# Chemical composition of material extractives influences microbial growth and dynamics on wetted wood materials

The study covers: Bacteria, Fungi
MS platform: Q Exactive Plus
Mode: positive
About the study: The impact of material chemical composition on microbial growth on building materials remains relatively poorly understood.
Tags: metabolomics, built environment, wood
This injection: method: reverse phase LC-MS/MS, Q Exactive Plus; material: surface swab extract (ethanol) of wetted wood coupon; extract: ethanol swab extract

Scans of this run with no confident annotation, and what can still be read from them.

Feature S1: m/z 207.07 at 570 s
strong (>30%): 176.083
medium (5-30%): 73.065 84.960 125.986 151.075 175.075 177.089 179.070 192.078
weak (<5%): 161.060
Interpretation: Reads as calcium adduct ion (CaC10H15O2+).

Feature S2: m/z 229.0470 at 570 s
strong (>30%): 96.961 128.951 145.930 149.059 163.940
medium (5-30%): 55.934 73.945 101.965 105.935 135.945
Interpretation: Likely inorganic or metal-containing ion.

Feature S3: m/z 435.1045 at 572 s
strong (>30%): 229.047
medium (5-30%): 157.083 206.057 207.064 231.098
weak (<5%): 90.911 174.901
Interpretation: No formula scored well. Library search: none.

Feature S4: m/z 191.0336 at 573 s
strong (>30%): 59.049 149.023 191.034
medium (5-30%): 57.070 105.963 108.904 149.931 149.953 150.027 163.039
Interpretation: No formula scored well. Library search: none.

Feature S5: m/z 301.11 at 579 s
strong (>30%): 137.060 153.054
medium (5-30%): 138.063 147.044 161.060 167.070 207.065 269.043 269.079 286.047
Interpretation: No formula scored well. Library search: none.

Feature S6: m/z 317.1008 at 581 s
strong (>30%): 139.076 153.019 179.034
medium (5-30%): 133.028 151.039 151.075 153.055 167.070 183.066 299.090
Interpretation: No formula scored well. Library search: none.

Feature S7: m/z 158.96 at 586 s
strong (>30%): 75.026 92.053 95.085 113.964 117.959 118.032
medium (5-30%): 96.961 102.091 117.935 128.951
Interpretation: Likely inorganic or metal-containing ion.

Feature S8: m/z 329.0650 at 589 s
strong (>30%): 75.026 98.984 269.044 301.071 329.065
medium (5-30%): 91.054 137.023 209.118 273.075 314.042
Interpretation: No formula scored well. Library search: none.

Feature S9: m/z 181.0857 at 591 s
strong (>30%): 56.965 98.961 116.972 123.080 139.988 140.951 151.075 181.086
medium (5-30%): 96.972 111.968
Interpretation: No formula scored well. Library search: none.

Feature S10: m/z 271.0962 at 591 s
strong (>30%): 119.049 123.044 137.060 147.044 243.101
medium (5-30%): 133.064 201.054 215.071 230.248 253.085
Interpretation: No formula scored well. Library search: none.

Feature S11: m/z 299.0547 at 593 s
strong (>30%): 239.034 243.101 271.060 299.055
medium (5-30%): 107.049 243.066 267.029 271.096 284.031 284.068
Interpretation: No formula scored well. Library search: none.

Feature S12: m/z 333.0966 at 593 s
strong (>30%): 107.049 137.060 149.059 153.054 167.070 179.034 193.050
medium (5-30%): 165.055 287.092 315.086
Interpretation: No formula scored well. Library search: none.

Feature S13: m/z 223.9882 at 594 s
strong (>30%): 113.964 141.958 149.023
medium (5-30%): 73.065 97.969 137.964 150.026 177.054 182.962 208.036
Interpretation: Likely inorganic or metal-containing ion.

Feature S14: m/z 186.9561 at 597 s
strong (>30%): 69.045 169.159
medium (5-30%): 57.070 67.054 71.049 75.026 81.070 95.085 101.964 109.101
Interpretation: No formula scored well. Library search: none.

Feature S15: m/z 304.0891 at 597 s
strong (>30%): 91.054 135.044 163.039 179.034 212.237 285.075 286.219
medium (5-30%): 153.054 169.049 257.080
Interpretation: No formula scored well. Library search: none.

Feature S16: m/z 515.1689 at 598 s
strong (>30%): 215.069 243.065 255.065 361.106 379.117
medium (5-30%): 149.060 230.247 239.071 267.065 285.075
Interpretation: No formula scored well. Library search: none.

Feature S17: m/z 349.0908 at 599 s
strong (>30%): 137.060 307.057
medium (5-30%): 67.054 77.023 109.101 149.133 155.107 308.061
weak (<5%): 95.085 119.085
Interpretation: Small ions: 77.023 C2H5O3+. No formula scored well. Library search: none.

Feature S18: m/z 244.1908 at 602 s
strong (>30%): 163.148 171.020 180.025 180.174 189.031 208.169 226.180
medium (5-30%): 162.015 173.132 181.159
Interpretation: No formula scored well. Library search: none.

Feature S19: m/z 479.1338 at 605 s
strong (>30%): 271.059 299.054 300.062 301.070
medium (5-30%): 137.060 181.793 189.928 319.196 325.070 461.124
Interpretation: No formula scored well. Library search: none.

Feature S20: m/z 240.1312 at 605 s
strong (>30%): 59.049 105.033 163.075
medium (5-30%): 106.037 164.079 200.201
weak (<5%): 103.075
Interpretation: C13H19O4+; most likely C13H18O4 as [M+H]+. No structure assigned. The selected precursor is its M+1 isotope peak.

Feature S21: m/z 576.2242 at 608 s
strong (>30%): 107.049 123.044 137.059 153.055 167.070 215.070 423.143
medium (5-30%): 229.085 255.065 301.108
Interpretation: No formula scored well. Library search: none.

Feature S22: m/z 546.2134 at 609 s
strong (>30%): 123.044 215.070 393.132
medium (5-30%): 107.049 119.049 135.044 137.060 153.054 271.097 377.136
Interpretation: No formula scored well. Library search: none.

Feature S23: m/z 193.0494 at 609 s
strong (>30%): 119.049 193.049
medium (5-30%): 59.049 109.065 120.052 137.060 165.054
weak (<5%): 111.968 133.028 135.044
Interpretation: No formula scored well. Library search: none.

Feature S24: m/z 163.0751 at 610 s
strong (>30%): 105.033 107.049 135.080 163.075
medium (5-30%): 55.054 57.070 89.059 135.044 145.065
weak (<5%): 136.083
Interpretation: Small ions: 57.070 C4H9+, 55.054 C4H7+. No formula scored well. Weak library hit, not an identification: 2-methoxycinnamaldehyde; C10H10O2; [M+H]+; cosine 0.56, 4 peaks.

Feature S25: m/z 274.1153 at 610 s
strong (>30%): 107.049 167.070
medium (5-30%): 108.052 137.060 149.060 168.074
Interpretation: No formula scored well. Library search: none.

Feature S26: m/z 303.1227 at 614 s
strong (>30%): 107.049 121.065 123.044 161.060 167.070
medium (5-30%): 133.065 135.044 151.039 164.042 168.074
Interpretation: No formula scored well. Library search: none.

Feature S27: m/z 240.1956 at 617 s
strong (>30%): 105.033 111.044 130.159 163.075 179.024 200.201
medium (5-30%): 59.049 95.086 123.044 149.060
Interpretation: Small ions: 130.159 C8H20N+, 59.049 C3H7O+. No formula scored well. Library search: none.

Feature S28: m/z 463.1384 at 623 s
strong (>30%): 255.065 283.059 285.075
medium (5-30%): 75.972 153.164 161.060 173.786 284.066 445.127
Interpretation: Small ions: 153.164 C11H21+. No formula scored well. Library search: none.

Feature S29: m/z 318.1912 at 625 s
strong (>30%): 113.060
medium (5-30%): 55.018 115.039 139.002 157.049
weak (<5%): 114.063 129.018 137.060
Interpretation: Small ions: 55.018 C3H3O+. No formula scored well. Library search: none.

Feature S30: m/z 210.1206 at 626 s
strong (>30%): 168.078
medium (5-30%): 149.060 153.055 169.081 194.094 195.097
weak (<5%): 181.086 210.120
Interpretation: C12H17O3+; most likely C12H16O3 as [M+H]+. No structure assigned. Likely class: Phenol ethers. The selected precursor is its M+1 isotope peak.

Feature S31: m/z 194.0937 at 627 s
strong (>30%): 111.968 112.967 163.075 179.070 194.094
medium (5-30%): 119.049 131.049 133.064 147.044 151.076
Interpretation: Reads as calcium adduct ion (CaC5H18N2O3+).

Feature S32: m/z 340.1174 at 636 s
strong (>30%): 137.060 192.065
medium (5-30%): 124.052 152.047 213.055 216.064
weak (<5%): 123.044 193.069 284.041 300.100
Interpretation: No formula scored well. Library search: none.

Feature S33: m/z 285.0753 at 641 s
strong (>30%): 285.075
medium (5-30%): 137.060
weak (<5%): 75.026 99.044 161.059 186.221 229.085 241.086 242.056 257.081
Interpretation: No formula scored well. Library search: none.

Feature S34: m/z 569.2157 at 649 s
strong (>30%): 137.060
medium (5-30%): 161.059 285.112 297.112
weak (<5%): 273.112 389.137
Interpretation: No formula scored well. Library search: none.
